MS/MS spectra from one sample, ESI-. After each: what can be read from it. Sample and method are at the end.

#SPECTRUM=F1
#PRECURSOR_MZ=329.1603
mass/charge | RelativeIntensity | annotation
59.0138 | 100 | C2H3O2-
87.0086 | 41 | C3H3O3-
95.0349 | 27 | C2H7O4-
143.0713 | 54 | C7H11O3- (loss of C9H14O4)
259.9712 | 28 | 
329.1623 | 91 | C16H25O7- (precursor)
Result: Ion formula probably C16H25O7-. A better scan would help confirm this. Estimated probability 0.87. The spectrum may be mixed. tR 113 s. CE 30.

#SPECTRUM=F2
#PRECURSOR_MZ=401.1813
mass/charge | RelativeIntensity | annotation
59.0138 | 100 | C2H3O2-
67.8852 | 15 | 
97.0660 | 16 | C6H9O-
128.8707 | 14 | 
136.9894 | 17 | 
249.9978 | 14 | 
254.7512 | 18 | 
Result: Ion formula probably C19H29O9-. Estimated probability 0.59. The spectrum may be mixed. tR 112 s. CE 30.

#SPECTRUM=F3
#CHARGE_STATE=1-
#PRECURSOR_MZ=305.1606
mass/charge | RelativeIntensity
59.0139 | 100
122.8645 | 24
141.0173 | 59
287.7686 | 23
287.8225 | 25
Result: Ion formula probably C14H25O7-. A better scan would help confirm this. Much of the strong signal is not assigned to this ion. The spectrum may be mixed. tR 112 s. CE 30.

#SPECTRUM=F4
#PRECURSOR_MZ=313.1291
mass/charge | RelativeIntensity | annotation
59.0139 | 100 | C2H3O2-
87.0088 | 28 | C3H3O3-
91.0220 | 25 | 
143.0718 | 29 | C7H11O3- (loss of C8H10O4)
171.1044 | 33 | 
Result: Ion formula probably C15H21O7-. A better scan would help confirm this. Estimated probability 0.83. The spectrum may be mixed. tR 113 s. CE 30.

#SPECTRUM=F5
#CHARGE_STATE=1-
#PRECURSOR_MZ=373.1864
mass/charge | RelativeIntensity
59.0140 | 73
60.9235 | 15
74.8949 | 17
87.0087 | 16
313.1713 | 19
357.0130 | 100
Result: Ion formula C18H29O8-; adduct and structure open. A better scan would help confirm this. Much of the strong signal is not assigned to this ion. The spectrum may be mixed. tR 113 s. CE 30.

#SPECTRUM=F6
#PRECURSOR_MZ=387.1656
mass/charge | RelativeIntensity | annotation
58.9815 | 21 | 
59.0139 | 100 | C2H3O2-
75.8813 | 20 | 
86.9327 | 20 | 
87.0087 | 32 | C3H3O3-
143.0724 | 31 | 
355.7270 | 19 | 
Result: Ion formula probably C18H27O9-. A better scan would help confirm this. Estimated probability 0.87. The spectrum may be mixed. tR 112 s. CE 30.

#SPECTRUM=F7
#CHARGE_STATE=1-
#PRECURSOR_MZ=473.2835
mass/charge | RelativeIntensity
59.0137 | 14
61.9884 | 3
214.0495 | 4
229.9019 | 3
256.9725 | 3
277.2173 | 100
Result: Ranked ion formulas (unconfirmed): C27H41N2O3S-, score 0.48. The spectrum may be mixed. tR 113 s. CE 30.

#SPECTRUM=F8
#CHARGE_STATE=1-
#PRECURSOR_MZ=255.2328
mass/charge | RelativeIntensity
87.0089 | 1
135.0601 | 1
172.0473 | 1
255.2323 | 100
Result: Ion formula C16H31O2-; adduct and structure open. A better scan would help confirm this. tR 113 s. CE 30.

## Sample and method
Organism or sample type: Caenorhabditis elegans
MS platform: Thermo Orbitrap ID-X Tribrid
Study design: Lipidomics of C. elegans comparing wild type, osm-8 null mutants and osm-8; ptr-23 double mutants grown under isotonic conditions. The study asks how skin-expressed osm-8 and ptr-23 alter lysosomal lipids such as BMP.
Method: negative mode lipidomics, C18
Material: whole worms (day 1 adults)
Genotype: wild type
Time: day 1 adult
Medium: NGM plates with OP50, 51 mM NaCl
Title: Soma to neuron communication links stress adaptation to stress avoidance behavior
